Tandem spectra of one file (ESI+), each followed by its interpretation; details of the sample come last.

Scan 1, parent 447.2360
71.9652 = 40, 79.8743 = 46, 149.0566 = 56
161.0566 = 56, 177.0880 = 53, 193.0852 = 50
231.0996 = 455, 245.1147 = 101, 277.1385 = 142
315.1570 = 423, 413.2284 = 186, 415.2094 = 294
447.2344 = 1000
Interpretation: Losses from the precursor: CH4O to 415.2094. Tentative formulas, best first: C20H35N2O9+ (90% of fragment height). Elutes at 2.9 min.

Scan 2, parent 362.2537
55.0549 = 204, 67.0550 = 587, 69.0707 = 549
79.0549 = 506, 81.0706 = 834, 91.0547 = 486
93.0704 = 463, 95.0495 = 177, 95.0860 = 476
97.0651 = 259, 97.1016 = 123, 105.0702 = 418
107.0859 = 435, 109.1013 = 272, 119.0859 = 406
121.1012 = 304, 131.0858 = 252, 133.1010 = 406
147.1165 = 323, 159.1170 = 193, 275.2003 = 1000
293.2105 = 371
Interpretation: Ion formula C18H36NO6+; adduct and structure open. Class: Fatty Acyls. (p = 0.99). Elutes at 2.8 min.

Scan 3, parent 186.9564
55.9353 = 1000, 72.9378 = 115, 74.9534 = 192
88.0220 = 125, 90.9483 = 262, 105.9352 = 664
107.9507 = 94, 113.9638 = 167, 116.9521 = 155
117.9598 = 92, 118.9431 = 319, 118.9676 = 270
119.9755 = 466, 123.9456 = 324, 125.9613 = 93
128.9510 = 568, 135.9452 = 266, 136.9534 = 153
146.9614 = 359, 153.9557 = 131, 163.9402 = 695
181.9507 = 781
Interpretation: Likely inorganic or metal-containing ion. (p = 0.80). Elutes at 2.1 min.

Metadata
Sample origin: Alocasia macrorrhizos
Instrument: Q Exactive
Sample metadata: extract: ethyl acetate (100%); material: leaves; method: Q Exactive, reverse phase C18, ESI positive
Title: sdiv ecometabolomics toydataset
